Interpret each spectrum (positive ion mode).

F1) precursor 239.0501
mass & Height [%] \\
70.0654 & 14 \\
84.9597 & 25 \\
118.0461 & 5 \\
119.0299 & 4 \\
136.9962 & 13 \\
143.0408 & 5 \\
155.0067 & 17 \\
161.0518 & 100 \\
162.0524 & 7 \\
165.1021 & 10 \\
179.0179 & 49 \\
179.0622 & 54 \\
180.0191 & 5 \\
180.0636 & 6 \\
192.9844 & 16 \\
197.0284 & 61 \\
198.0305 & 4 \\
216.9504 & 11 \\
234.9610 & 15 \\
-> By mass alone: 70.0654 C4H8N+. Elutes at 0.2 min.

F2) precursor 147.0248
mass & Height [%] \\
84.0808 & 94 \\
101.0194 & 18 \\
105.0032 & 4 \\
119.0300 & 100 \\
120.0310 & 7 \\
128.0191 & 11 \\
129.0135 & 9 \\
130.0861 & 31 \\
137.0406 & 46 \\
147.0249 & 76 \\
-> Reads as magnesium adduct ion (MgC2H7N2O4+). (p = 0.55). Elutes at 0.2 min.

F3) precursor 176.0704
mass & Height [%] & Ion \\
55.9348 & 7 &  \\
88.9684 & 4 &  \\
89.9636 & 5 &  \\
116.9970 & 7 &  \\
125.0024 & 6 &  \\
128.9506 & 23 &  \\
130.0650 & 100 & C9H8N+ loss of CH2O2 \\
131.0685 & 5 &  \\
135.0077 & 10 &  \\
135.9453 & 9 &  \\
146.9612 & 18 &  \\
151.9375 & 4 &  \\
153.9559 & 8 &  \\
176.0701 & 12 & C10H10NO2+ (precursor) \\
-> [M+H]+ of C10H9NO2; best candidate, uncertain: Indole-3-acetic acid, O=C(O)Cc1c[nH]c2ccccc12. (p = 0.55). Elutes at 0.2 min.
Candidates for C10H9NO2 [M+H]+, with the chance of each: Indole-3-acetic acid, O=C(O)Cc1c[nH]c2ccccc12 (0.55) | something else (0.45)

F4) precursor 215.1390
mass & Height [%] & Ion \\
72.0810 & 100 & C4H10N+ loss of C6H9NO3 \\
81.0337 & 11 & C5H5O+ loss of C5H14N2O2 \\
81.0701 & 12 & C6H9+ loss of C4H10N2O3 \\
89.9637 & 11 &  \\
95.0854 & 11 & C7H11+ loss of C3H8N2O3 \\
116.9971 & 11 &  \\
133.1011 & 8 &  \\
135.0074 & 11 &  \\
137.0708 & 4 & C7H9N2O+ loss of C3H10O2 \\
142.0861 & 13 & C7H12NO2+ loss of C3H7NO \\
145.9778 & 4 &  \\
149.9960 & 14 &  \\
151.0754 & 8 & C9H11O2+ loss of CH8N2O \\
154.9707 & 14 &  \\
155.0699 & 10 & C8H11O3+ loss of C2H8N2 \\
155.0815 & 12 & C7H11N2O2+ loss of C3H8O \\
171.9931 & 8 &  \\
172.9814 & 13 &  \\
174.1018 & 4 &  \\
177.0296 & 14 &  \\
191.9824 & 15 &  \\
215.1397 & 10 & C10H19N2O3+ (precursor) \\
-> C10H19N2O3+; most likely C10H18N2O3 as [M+H]+. No structure assigned. A better scan would help confirm this. (p = 0.73). Elutes at 0.2 min.

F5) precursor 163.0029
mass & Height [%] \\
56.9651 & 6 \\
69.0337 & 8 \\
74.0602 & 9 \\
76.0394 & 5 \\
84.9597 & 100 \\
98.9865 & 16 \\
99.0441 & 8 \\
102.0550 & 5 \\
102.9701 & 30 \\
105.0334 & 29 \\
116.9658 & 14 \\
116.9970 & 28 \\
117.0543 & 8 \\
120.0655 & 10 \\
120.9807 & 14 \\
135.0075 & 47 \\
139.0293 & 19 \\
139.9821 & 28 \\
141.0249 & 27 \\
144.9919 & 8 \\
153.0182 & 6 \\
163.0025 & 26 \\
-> Reads as calcium adduct ion (CaC3H6N3ONa+). (p = 0.55). Elutes at 0.2 min.

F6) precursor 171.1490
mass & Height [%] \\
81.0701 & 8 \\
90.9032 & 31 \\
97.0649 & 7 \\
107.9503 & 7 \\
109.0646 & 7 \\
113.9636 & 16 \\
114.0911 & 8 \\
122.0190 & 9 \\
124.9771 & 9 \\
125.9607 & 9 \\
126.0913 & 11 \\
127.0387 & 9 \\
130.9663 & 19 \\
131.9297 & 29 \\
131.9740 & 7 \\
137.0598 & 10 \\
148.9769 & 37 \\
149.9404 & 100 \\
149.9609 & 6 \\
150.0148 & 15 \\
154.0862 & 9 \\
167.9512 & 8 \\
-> Ion formula probably C9H19N2O+. A better scan would help confirm this. Much of the strong signal is not assigned to this ion. Elutes at 0.2 min.

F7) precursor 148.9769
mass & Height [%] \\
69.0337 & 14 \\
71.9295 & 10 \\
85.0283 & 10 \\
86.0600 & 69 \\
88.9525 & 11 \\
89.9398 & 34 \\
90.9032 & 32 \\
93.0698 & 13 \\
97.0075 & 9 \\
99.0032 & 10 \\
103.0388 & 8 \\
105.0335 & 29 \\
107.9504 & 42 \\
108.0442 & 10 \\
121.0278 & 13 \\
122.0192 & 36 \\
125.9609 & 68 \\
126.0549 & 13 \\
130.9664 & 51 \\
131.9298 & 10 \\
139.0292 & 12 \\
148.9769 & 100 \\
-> Reads as iron adduct ion (FeC2H7NO3+). (p = 0.97). Elutes at 0.2 min.

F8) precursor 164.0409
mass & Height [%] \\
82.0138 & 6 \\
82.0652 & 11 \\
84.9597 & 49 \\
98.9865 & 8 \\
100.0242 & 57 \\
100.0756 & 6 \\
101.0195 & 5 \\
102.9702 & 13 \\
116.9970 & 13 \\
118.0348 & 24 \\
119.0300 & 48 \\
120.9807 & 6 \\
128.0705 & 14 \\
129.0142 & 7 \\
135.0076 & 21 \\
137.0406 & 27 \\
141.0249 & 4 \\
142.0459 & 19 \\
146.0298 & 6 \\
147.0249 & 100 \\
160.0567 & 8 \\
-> Mass differences fit CH2O2 to 118.0348, CH2O2 + H2O to 100.0242. Elutes at 0.2 min.

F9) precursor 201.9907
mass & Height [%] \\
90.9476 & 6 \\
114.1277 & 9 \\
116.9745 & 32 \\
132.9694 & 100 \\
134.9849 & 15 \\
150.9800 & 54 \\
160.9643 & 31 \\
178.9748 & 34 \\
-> Reads as inorganic or metal-containing ion. (p = 0.80). Elutes at 0.2 min.

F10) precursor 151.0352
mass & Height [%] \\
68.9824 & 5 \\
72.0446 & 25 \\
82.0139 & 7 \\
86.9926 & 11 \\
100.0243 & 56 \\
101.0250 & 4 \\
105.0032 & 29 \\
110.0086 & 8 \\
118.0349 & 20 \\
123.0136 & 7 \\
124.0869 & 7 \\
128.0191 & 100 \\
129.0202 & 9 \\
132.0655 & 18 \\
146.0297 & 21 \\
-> Reads as magnesium adduct ion (MgC5H7N2O2+). (p = 0.79). Elutes at 0.2 min.

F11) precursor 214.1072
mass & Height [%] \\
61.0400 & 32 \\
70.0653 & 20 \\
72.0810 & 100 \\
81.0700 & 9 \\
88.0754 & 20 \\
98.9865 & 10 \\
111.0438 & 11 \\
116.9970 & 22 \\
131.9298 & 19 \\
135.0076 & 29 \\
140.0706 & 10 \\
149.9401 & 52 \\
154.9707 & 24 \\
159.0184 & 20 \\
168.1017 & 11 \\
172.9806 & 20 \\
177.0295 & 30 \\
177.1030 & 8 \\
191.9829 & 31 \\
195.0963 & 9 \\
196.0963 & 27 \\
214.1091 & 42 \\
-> Ion formula probably C10H16NO4+. Elutes at 0.2 min.

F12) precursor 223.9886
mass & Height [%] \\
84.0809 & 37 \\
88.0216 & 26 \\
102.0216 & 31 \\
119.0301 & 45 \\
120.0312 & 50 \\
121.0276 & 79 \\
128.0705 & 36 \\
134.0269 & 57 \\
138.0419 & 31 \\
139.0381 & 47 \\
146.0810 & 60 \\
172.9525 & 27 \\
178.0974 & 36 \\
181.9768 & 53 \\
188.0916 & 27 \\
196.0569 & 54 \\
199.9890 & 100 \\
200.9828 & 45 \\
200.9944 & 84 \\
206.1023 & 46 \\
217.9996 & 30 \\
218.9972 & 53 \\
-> Reads as inorganic or metal-containing ion. A better scan would help confirm this. (p = 0.54). Elutes at 0.2 min.

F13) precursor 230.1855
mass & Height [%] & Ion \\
61.0400 & 32 &  \\
81.0335 & 13 & C5H5O+ loss of C6H19N3O \\
100.0757 & 7 & C5H10NO+ loss of C6H14N2O \\
105.0703 & 9 & C8H9+ loss of C3H15N3O2 \\
118.0866 & 11 & C5H12NO2+ loss of C6H12N2 \\
125.1071 & 42 & C7H13N2+ loss of C4H11NO2 \\
126.0912 & 96 & C7H12NO+ loss of C4H12N2O \\
133.1010 & 9 & C10H13+ loss of CH11N3O2 \\
142.0863 & 10 & C7H12NO2+ loss of C4H12N2 \\
144.9408 & 8 &  \\
147.0249 & 11 &  \\
147.1166 & 24 &  \\
152.0714 & 8 &  \\
156.0656 & 27 &  \\
157.1014 & 8 &  \\
158.9874 & 8 &  \\
159.9881 & 25 &  \\
185.1282 & 100 & C9H17N2O2+ loss of C2H7N \\
186.9620 & 12 &  \\
189.0073 & 8 &  \\
202.0097 & 8 &  \\
212.0902 & 11 &  \\
-> Ion formula probably C11H24N3O2+. (p = 0.57). Elutes at 0.2 min.

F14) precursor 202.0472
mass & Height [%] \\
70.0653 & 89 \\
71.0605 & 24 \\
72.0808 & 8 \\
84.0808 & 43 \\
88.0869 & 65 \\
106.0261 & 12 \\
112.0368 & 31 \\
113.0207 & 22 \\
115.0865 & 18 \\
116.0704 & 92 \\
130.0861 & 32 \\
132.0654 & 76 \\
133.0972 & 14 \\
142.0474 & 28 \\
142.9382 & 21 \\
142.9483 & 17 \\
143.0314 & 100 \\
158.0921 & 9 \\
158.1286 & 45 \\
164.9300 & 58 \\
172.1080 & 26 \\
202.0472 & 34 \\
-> Ion formula probably C9H9NNaO3+. Another ion of the same compound would help confirm this. Much of the strong signal is not assigned to this ion. Elutes at 0.2 min.

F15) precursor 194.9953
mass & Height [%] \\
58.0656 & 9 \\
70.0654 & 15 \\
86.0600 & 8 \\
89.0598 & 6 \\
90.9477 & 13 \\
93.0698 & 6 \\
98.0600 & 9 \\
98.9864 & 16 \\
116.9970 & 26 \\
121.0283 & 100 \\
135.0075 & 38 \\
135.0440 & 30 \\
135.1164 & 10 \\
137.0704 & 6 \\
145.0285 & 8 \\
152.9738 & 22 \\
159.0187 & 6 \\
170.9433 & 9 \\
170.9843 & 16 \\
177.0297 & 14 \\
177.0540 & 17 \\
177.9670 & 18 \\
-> Reads as calcium adduct ion (CaC2H8N4O2Cl+). (p = 0.67). Elutes at 0.2 min.

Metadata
Sample origin: Homo sapiens
Acquired on: Q Exactive
Preparation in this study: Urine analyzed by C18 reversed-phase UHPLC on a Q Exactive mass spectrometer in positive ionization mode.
Clinical group: type 1 diabetes
Method: C18 RP-UHPLC positive mode, Q Exactive
Material: urine
Study: SEED Grants - - Urine
